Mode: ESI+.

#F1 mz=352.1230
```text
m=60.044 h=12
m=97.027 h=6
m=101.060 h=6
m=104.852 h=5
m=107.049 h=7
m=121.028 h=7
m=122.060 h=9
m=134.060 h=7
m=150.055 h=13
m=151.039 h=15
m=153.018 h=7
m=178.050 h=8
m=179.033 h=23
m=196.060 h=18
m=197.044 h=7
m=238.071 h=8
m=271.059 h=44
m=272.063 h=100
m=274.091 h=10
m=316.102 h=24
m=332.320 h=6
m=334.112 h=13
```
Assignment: Likely formula C13H21NO10 ([M+H]+, ion C13H22NO10+). It comes off at 295 s.

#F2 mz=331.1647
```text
m=70.065 h=6 "C4H8N+"
m=78.058 h=5
m=86.096 h=9 "C5H12N+"
m=113.955 h=5
m=196.112 h=9 "C14H14N+"
m=212.107 h=8 "C14H14NO+"
m=212.127 h=5 "C11H18NO3+"
m=224.106 h=18 "C15H14NO+"
m=226.123 h=7 "C15H16NO+"
m=235.213 h=5
m=236.106 h=10 "C16H14NO+ loss of C2H9NO3"
m=239.095 h=9
m=239.117 h=37 "C15H15N2O+ loss of C3H8O3"
m=253.132 h=5
m=254.091 h=6
m=254.117 h=100 "C16H16NO2+ loss of C2H7NO2"
m=282.111 h=15
m=292.826 h=5
m=296.129 h=14
m=299.108 h=6
m=299.138 h=13 "C17H19N2O3+ loss of CH4O"
m=331.165 h=38 "precursor"
```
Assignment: Likely formula C18H22N2O4 ([M+H]+, ion C18H23N2O4+). This scan alone may not settle the call. It comes off at 215 s.

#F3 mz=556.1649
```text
m=70.065 h=4
m=137.060 h=18 "C8H9O2+"
m=151.039 h=100 "C8H7O3+"
m=179.070 h=29 "C10H11O3+"
m=213.123 h=4
```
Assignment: Likely formula C24H26O14 ([M+NH4]+, ion C24H30NO14+). It comes off at 249 s.
Possible structures for C24H26O14 [M+NH4]+ (probability): Tarenninoside C, COc1cc(C(=O)OCC2OC(OC3OC=C(C(=O)O)C4CC=C(C(=O)O)C34)C(O)C(O)C2O)ccc1O (0.06) | Tarenninoside G, COc1cc(C(=O)OC2C(O)C(CO)OC(OC3OC=C(C(=O)O)C4CC=C(C(=O)O)C34)C2O)ccc1O (0.04) | not listed (0.90)

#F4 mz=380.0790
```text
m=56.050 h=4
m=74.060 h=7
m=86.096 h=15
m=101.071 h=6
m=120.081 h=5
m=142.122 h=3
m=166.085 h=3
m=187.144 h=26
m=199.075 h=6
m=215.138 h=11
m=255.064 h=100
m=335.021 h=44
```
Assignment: Precursor loses C2H7N to 335.021. Formula candidates: C17H18NO7S+ (76% of fragment height). Top candidate: [M+H]+ of C17H17NO7S. If C17H18NO7S+: assigned ions: 335.021 C15H11O7S+, 255.064 C15H11O4+, 199.075 C13H11O2+, 120.081 C8H10N+, 86.096 C5H12N+, 74.060 C3H8NO+, 56.050 C3H6N+. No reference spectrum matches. It comes off at 253 s.

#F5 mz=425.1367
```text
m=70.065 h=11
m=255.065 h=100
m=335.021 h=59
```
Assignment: Fragments with one fitting formula: 70.065 C4H8N+. Formula candidates: C19H25N2O7S+ (52% of fragment height); C22H22ClN4O3+ (57% of fragment height). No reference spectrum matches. It comes off at 253 s.

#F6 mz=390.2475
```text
m=58.065 h=12 "C3H8N+"
m=81.872 h=6
m=86.060 h=51 "C4H8NO+"
m=86.096 h=6 "C5H12N+"
m=91.068 h=14
m=104.070 h=100 "C4H10NO2+"
m=142.995 h=7
m=183.919 h=6
m=204.159 h=18 "C10H22NO3+"
m=214.837 h=6
m=276.179 h=10 "C13H26NO5+"
```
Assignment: Tentative composition C19H36NO7+. It comes off at 293 s.

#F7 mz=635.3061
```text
m=136.075 h=11 "C8H10NO+"
m=140.070 h=17 "C7H10NO2+"
m=146.060 h=13 "C9H8NO+"
m=166.086 h=21 "C9H12NO2+"
m=174.055 h=11 "C10H8NO2+"
m=176.070 h=14 "C10H10NO2+"
m=204.064 h=12
m=265.133 h=17 "C17H17N2O+"
m=279.113 h=68 "C17H15N2O2+"
m=297.123 h=43 "C17H17N2O3+"
m=309.122 h=32 "C18H17N2O3+"
m=310.131 h=13 "C18H18N2O3+•"
m=337.115 h=33 "C16H19NO7+•"
m=338.124 h=19 "C16H20NO7+"
m=339.133 h=56 "C19H19N2O4+"
m=369.138 h=21
m=371.158 h=24 "C17H25NO8+•"
m=462.201 h=60 "C26H28N3O5+"
m=478.197 h=27 "C26H28N3O6+"
m=494.226 h=13
m=510.223 h=13 "C27H32N3O7+"
m=603.278 h=100
```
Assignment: Likely formula C34H42N4O8 ([M+H]+, ion C34H43N4O8+). Class: Tetrapyrroles and derivatives. It comes off at 308 s.
Possible structures for C34H42N4O8 [M+H]+ (probability): CCC1=C(C)C(=O)NC1Cc1[nH]c2c(c1C)C(=O)C(C(=O)OC)C2c1[nH]c(CC2NC(=O)C(CCO)=C2C)c(C)c1CCC(=O)O (in silico) (0.07) | C=CC1=C(C)C(Cc2[nH]c(C3c4[nH]c(CC5NC(=O)C(C)C5CCO)c(C)c4C(=O)C3C(=O)OC)c(CCC(=O)O)c2C)NC1=O (in silico) (0.03) | not listed (0.90)

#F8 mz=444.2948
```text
m=57.034 h=5 "C3H5O+"
m=60.081 h=11 "C3H10N+"
m=67.054 h=6 "C5H7+"
m=71.085 h=14 "C5H11+"
m=72.081 h=5 "C4H10N+"
m=79.054 h=7 "C6H7+"
m=81.070 h=6 "C6H9+"
m=85.028 h=21 "C4H5O2+"
m=93.070 h=6 "C7H9+"
m=95.085 h=11 "C7H11+"
m=99.080 h=14 "C6H11O+"
m=109.065 h=10 "C7H9O+"
m=109.101 h=6 "C8H13+"
m=144.102 h=8 "C7H14NO2+"
m=145.028 h=9 "C9H5O2+"
m=146.031 h=6
m=155.106 h=5 "C9H15O2+"
m=177.054 h=17 "C10H9O3+"
m=178.058 h=8
m=253.107 h=7
m=426.283 h=7 "C23H40NO6+ loss of H2O"
m=444.294 h=100 "precursor"
```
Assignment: Likely formula C23H41NO7 ([M+H]+, ion C23H42NO7+). Class: Fatty Acyls. It comes off at 299 s.

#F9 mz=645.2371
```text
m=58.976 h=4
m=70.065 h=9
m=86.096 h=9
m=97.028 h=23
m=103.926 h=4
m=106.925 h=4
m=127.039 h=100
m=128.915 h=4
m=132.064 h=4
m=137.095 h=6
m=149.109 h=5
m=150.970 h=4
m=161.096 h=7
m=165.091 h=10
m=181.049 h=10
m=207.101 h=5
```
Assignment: Fragments with one fitting formula: 127.039 C6H7O3+, 97.028 C5H5O2+, 86.096 C5H12N+, 70.065 C4H8N+. No formula scored well. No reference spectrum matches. It comes off at 263 s.

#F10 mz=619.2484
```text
m=89.038 h=5 "C7H5+"
m=117.033 h=16 "C8H5O+"
m=137.059 h=4
m=145.028 h=56 "C9H5O2+"
m=149.059 h=7 "C9H9O2+"
m=177.054 h=100 "C10H9O3+"
m=267.170 h=13 "C14H23N2O3+"
m=443.217 h=8 "C24H31N2O6+"
m=619.248 h=3 "precursor"
```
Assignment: Likely formula C30H38N2O12 ([M+H]+, ion C30H39N2O12+). It comes off at 248 s.

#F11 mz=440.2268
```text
m=103.054 h=3
m=105.070 h=4 "C8H9+"
m=107.049 h=6 "C7H7O+"
m=123.044 h=4
m=131.049 h=5 "C9H7O+"
m=133.065 h=5 "C9H9O+"
m=161.059 h=6 "C10H9O2+"
m=163.075 h=12 "C10H11O2+"
m=167.070 h=100 "C9H11O3+"
m=181.086 h=4
m=193.085 h=13 "C11H13O3+"
m=355.153 h=11 "C21H23O5+ loss of CH11NO3"
m=387.178 h=9 "C22H27O6+ loss of 2 H2O + NH3"
m=405.189 h=11 "C22H29O7+ loss of H2O + NH3"
```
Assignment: Tentatively 5,5'-Dimethoxysecoisolariciresinol, COc1cc(CC(CO)C(CO)Cc2cc(OC)c(O)c(OC)c2)cc(OC)c1O (C22H30O8, [M+NH4]+). Class: Dibenzylbutane lignans. It comes off at 269 s.
Possible structures for C22H30O8 [M+NH4]+ (probability): 5,5'-Dimethoxysecoisolariciresinol, COc1cc(CC(CO)C(CO)Cc2cc(OC)c(O)c(OC)c2)cc(OC)c1O (0.53) | not listed (0.47)

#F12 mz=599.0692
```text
m=70.065 h=4
m=137.023 h=10 "C7H5O3+"
m=213.054 h=10 "C13H9O3+"
m=215.070 h=5 "C13H11O3+"
m=225.055 h=6 "C14H9O3+"
m=241.049 h=4
m=253.049 h=3
m=269.044 h=14 "C15H9O5+"
m=271.010 h=3
m=271.060 h=100 "C15H11O5+"
m=333.005 h=19 "C15H9O7S+"
m=351.016 h=77 "C15H11O8S+"
m=599.068 h=4 "precursor"
```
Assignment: Likely formula C24H22O16S ([M+H]+, ion C24H23O16S+). It comes off at 223 s.

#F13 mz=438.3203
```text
m=50.078 h=5
m=55.054 h=7 "C4H7+"
m=60.081 h=18 "C3H10N+"
m=67.054 h=29 "C5H7+"
m=69.070 h=8 "C5H9+"
m=79.054 h=9 "C6H7+"
m=81.070 h=33 "C6H9+"
m=85.028 h=12 "C4H5O2+"
m=91.054 h=17 "C7H7+"
m=93.070 h=14 "C7H9+"
m=95.049 h=7 "C6H7O+"
m=95.085 h=23 "C7H11+"
m=105.070 h=12 "C8H9+"
m=119.085 h=7 "C9H11+"
m=121.101 h=8 "C9H13+"
m=133.100 h=9 "C10H13+"
m=160.206 h=7
m=161.132 h=6 "C12H17+"
m=188.986 h=7
m=218.081 h=8 "C12H12NO3+"
m=438.320 h=100 "precursor"
```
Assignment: Tentatively the lipid CAR 18:3;O (C25H43NO5, [M+H]+). It comes off at 385 s.

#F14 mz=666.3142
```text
m=81.070 h=12 "C6H9+"
m=93.070 h=9 "C7H9+"
m=95.085 h=10 "C7H11+"
m=105.070 h=6 "C8H9+"
m=107.085 h=10 "C8H11+"
m=109.101 h=6 "C8H13+"
m=119.085 h=7 "C9H11+"
m=121.101 h=9 "C9H13+"
m=133.101 h=7 "C10H13+"
m=135.117 h=12 "C10H15+"
m=145.028 h=7 "C9H5O2+"
m=147.117 h=9 "C11H15+"
m=149.132 h=7 "C11H17+"
m=161.132 h=9 "C12H17+"
m=175.148 h=7 "C13H19+"
m=177.055 h=16 "C10H9O3+"
m=215.179 h=6 "C16H23+"
m=339.266 h=7 "C24H35O+"
m=357.278 h=100 "C24H37O2+"
m=375.288 h=6 "C24H39O3+"
m=515.299 h=20
m=533.311 h=10
```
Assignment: Likely formula C30H48O13S ([M+NH4]+, ion C30H52NO13S+). This scan alone may not settle the call. It comes off at 327 s.

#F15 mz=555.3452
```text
m=80.062 h=5
m=97.065 h=7 "C6H9O+"
m=124.042 h=34 "C3H10NO2S+"
m=131.075 h=7
m=144.930 h=6
m=148.095 h=5
m=185.133 h=6 "C14H17+"
m=199.149 h=9
m=200.255 h=6
m=207.117 h=6 "C16H15+"
m=209.132 h=100
m=211.147 h=6 "C16H19+"
m=227.143 h=6 "C16H19O+"
m=315.212 h=5 "C21H31S+"
m=333.221 h=18 "C16H33N2O3S+"
m=351.231 h=21 "C16H35N2O4S+"
m=367.418 h=6
m=392.171 h=7
m=474.266 h=65 "C27H40NO4S+ loss of C2H11NO2"
m=492.277 h=30 "C27H42NO5S+ loss of C2H9NO"
m=510.287 h=14 "C27H44NO6S+ loss of C2H7N"
```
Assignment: Tentative composition C29H51N2O6S+. It comes off at 314 s.

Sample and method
Organism or sample type: Mus musculus
MS platform: Q Exactive
Preparation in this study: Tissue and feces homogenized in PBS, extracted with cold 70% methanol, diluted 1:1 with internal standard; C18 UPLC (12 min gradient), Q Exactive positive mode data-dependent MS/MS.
Extract: 70% methanol
Genotype: Baat knockout
Material: feces
Project: BAAT knockout mouse metabolome
